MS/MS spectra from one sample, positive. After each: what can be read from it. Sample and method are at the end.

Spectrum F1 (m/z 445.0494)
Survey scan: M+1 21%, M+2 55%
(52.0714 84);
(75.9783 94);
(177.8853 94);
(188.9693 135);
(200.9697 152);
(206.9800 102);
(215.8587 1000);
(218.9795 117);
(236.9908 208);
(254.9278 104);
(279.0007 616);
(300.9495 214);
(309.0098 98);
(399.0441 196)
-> Reads as inorganic or metal-containing ion. Estimated probability 0.65. RT 148 s. Energy setting: 40.

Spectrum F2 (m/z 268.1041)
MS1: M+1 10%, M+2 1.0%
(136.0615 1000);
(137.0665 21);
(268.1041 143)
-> Likely Adenosine, Nc1ncnc2c1ncn2C1OC(CO)C(O)C1O (C10H13N5O4, [M+H]+). Estimated probability 0.75. RT 148 s. Energy setting: 40.
Possible structures for C10H13N5O4 [M+H]+ (probability): Adenosine, Nc1ncnc2c1ncn2C1OC(CO)C(O)C1O: 0.75 | none of these: 0.25
Peak assignments: m/z 136.0615 C5H6N5+ protonated adenine | m/z 268.1041 C10H14N5O4+ (precursor)

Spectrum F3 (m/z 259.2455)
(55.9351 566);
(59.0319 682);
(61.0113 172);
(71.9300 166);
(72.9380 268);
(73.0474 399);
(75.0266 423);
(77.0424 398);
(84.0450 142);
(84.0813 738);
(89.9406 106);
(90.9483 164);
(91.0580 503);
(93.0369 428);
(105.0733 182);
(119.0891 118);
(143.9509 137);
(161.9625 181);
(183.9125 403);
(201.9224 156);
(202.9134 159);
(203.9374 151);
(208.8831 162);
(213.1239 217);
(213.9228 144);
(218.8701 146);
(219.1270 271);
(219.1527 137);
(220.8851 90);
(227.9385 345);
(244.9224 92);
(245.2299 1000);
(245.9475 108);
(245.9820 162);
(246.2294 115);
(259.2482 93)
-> Formula: undetermined. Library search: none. The spectrum may be mixed. RT 148 s. Energy setting: 40.

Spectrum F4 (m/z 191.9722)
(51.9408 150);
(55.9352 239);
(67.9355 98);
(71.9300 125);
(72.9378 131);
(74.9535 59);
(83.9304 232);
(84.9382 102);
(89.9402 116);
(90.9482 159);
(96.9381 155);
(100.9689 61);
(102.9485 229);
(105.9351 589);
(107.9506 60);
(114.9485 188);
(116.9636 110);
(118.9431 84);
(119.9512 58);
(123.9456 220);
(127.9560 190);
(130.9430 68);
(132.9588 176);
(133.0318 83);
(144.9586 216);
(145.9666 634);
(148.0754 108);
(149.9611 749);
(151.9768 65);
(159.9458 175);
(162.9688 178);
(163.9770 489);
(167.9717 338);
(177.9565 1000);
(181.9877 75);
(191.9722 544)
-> Reads as inorganic or metal-containing ion. Estimated probability 0.80. The spectrum may be mixed. RT 148 s. Energy setting: 40.

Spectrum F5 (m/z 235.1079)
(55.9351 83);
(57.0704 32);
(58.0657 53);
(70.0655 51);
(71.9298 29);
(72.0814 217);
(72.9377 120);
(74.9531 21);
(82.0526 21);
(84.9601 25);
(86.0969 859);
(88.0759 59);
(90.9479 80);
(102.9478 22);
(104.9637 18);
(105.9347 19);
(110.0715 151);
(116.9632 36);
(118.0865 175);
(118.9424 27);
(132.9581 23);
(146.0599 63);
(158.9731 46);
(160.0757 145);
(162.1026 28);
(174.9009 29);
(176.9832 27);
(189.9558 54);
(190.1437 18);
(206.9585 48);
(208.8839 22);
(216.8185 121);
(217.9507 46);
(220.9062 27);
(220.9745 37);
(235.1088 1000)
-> Tentative composition C12H15N2O3+. The spectrum may be mixed. RT 148 s. Energy setting: 40.

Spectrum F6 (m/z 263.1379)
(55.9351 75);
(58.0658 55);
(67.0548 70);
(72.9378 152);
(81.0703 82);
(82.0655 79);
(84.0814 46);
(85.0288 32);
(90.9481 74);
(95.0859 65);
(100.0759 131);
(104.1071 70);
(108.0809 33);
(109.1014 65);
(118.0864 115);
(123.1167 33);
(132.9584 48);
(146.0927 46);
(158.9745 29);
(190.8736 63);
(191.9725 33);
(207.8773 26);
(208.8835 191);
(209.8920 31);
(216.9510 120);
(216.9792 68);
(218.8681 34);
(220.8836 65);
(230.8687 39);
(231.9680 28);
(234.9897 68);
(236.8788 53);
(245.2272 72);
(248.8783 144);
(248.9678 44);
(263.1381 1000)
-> Fragments with one fitting formula: 123.1167 C9H15+, 118.0864 C5H12NO2+, 109.1014 C8H13+, 108.0809 C7H10N+, 104.1071 C5H14NO+, 100.0759 C5H10NO+, 95.0859 C7H11+, 85.0288 C4H5O2+, 84.0814 C5H10N+, 82.0655 C5H8N+, 81.0703 C6H9+, 67.0548 C5H7+, 58.0658 C3H8N+. Formula: undetermined. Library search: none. The spectrum may be mixed. RT 148 s. Energy setting: 40.

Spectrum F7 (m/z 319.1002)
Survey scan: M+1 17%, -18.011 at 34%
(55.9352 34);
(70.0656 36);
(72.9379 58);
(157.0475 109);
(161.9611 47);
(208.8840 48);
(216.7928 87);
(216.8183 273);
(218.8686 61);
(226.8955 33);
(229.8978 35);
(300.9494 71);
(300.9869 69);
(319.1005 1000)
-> Losses from the precursor: C6H10O5 to 157.0475. Fragments with one fitting formula: 70.0656 C4H8N+. Formula: undetermined. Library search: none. RT 148 s. Energy setting: 40.

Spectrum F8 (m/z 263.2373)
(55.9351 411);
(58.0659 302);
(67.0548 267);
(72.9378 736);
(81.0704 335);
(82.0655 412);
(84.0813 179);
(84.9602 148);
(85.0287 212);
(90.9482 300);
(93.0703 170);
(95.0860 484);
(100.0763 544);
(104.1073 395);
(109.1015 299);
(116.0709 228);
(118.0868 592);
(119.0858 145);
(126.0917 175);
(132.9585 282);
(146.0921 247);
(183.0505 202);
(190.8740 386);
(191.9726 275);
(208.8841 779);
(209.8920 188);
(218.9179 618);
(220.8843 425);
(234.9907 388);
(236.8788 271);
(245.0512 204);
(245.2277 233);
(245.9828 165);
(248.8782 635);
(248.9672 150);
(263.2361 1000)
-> Fragments with one fitting formula: 119.0858 C9H11+, 109.1015 C8H13+, 95.0860 C7H11+, 93.0703 C7H9+, 81.0704 C6H9+, 67.0548 C5H7+, 58.0659 C3H8N+. Formula: undetermined. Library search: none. The spectrum may be mixed. RT 148 s. Energy setting: 40.

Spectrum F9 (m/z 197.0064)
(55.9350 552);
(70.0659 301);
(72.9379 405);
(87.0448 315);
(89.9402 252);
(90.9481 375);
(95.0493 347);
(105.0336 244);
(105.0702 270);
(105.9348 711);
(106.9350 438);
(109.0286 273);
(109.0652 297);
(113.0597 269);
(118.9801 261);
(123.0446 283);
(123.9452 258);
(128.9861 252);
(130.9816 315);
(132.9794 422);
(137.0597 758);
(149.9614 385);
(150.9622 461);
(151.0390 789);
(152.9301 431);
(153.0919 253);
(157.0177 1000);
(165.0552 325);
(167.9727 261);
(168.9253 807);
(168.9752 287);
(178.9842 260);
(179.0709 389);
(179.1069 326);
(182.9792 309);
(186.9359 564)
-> Fragments with one fitting formula: 109.0286 C6H5O2+. Formula: undetermined. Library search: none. The spectrum may be mixed. RT 149 s. Energy setting: 40.

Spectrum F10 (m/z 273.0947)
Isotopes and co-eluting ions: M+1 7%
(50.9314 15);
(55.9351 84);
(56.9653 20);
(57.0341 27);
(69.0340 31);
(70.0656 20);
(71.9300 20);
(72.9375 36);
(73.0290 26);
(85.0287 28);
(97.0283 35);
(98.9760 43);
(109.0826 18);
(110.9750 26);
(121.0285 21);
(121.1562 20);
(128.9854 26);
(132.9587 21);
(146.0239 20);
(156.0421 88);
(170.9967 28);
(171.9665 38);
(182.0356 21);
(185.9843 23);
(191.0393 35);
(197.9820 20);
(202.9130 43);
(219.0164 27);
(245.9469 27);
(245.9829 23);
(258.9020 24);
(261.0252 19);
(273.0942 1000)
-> Reads as inorganic or metal-containing ion. A better scan would help confirm this. Estimated probability 0.78. RT 149 s. Energy setting: 40.

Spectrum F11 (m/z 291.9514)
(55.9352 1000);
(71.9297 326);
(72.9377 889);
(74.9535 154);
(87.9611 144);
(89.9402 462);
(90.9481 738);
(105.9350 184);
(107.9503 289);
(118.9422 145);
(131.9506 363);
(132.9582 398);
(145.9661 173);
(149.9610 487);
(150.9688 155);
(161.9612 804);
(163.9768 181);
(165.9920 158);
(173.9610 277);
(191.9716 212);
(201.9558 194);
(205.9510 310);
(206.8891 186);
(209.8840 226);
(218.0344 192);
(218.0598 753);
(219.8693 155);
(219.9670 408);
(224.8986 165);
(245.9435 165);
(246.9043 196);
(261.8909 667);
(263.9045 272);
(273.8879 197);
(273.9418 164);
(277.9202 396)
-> Reads as inorganic or metal-containing ion. Estimated probability 0.80. RT 149 s. Energy setting: 40.

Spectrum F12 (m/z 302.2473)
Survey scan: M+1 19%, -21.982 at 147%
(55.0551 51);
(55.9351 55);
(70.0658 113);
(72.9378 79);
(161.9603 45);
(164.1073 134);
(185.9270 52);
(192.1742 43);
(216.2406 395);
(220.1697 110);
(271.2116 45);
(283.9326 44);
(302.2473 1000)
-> Tentative composition C20H32NO+. A better scan would help confirm this. RT 149 s. Energy setting: 40.

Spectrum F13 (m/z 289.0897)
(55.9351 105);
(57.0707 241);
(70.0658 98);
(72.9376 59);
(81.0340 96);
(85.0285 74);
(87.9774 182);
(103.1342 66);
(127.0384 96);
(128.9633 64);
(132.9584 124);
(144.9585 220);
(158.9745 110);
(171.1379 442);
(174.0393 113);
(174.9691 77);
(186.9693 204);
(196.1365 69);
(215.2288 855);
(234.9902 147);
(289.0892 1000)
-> Fragments with one fitting formula: 85.0285 C4H5O2+, 81.0340 C5H5O+, 70.0658 C4H8N+. Formula: undetermined. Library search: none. The spectrum may be mixed. RT 149 s. Energy setting: 40.

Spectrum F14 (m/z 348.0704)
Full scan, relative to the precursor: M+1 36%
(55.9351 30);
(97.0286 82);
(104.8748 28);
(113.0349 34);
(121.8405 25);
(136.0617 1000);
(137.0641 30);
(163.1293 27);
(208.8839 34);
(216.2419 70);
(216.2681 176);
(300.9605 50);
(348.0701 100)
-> Fragments with one fitting formula: 136.0617 C5H6N5+, 97.0286 C5H5O2+. Formula: undetermined. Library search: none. RT 149 s. Energy setting: 40.

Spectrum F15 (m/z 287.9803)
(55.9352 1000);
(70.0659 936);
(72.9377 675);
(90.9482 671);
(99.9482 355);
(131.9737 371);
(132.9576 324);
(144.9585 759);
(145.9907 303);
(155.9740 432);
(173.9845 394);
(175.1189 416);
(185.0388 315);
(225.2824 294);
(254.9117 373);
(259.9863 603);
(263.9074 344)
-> Reads as inorganic or metal-containing ion. Estimated probability 0.80. The spectrum may be mixed. RT 149 s. Energy setting: 40.

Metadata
Organism or sample type: Triticum aestivum
Acquired on: Thermo Q Exactive HF-X Orbitrap
Run details: material: grain; strain: Zhoumai 22; method: positive polarity, C18; extract: 80% methanol; cultivar: ZM22; chromatography: Reversed phase; Thermo Hypersil GOLD C18 (100 x 2.1mm, 1.9um)
Project: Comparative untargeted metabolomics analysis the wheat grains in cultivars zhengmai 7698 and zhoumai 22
